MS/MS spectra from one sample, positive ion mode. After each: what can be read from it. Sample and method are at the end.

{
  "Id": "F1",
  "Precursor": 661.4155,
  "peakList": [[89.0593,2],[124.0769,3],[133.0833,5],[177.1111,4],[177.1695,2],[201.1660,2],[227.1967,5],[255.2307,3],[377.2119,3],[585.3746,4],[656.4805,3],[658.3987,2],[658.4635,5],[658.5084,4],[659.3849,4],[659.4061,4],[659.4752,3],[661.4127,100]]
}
Best ion formula, uncertain: C34H61O12+. A better scan would help confirm this. Retention time: 6.8 min.

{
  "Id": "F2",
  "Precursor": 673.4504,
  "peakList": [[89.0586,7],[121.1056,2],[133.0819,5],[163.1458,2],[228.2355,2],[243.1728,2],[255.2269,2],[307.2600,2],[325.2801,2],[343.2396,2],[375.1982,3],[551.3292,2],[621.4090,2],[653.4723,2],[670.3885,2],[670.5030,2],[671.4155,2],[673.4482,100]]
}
Best ion formula, uncertain: C36H65O11+. A better scan would help confirm this. Retention time: 6.7 min.

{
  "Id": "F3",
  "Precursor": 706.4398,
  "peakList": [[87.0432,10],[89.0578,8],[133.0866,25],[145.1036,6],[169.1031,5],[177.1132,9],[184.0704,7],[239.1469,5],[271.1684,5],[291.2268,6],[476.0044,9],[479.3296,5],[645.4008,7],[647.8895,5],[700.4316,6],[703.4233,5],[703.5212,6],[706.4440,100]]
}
Low-mass fragments fit 87.0432 C4H7O2+. Formula: undetermined. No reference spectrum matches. Retention time: 6.7 min.

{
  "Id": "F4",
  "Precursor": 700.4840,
  "peakList": [[87.0415,23],[102.0684,7],[131.0807,4],[133.0831,9],[177.1075,5],[227.1994,100,"C14H27O2+"],[228.2061,7],[517.3069,5],[577.3245,4],[638.3613,5],[697.3786,16],[697.4561,6],[697.7408,5],[698.4204,4],[698.4714,5],[700.4826,52,"C34H70NO13+ precursor"]]
}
Tentatively CCCCCCCCCCCC(=O)OCCOCCOCCOCCOCCOCCOCCOCCOCCOCCOC(C)=O or a related isomer (C34H66O13, [M+NH4]+). A better scan would help confirm this. Retention time: 6.7 min.
Ranked candidates for C34H66O13 [M+NH4]+: 69% CCCCCCCCCCCC(=O)OCCOCCOCCOCCOCCOCCOCCOCCOCCOCCOC(C)=O; 3% CCCCCCCCCCCC(=O)OCCOCCOCCOCCOCCOCCOCCOCCOCCOCCC(=O)OC; 28% other

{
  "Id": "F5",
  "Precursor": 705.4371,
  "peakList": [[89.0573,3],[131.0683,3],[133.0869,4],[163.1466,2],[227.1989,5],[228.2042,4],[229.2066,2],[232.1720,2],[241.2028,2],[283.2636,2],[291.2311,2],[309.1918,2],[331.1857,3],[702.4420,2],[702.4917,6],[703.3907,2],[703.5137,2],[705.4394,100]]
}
Best ion formula, uncertain: C36H65O13+. A better scan would help confirm this. Retention time: 6.7 min.

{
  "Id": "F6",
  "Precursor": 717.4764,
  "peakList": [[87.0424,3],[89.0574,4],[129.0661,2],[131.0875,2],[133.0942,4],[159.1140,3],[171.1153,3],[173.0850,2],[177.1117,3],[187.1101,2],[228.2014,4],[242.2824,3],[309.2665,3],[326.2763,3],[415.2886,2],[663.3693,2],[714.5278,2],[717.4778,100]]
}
Best ion formula, uncertain: C38H69O12+. A better scan would help confirm this. Retention time: 6.7 min.

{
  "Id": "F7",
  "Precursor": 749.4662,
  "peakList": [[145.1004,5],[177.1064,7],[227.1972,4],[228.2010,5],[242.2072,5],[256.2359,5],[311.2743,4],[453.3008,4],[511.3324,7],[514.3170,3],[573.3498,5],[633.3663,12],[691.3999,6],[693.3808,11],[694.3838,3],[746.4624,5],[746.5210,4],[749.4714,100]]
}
Low-mass fragments fit 145.1004 C11H13+. Formula: undetermined. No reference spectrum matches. Retention time: 6.7 min.

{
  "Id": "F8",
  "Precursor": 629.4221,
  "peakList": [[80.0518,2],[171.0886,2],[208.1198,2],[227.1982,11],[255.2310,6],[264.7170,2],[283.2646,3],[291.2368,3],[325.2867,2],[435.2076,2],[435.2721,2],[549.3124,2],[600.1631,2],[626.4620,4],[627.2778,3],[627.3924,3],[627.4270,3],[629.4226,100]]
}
Best ion formula, uncertain: C34H61O10+. A better scan would help confirm this. Retention time: 6.7 min.

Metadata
Sample origin: Homo sapiens
Instrument: maXis
Study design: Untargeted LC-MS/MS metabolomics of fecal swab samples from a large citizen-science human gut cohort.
Material: feces
Clinical group: healthy
Extract: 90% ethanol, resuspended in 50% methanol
Dataset: AmericanGut3K dataset
Repository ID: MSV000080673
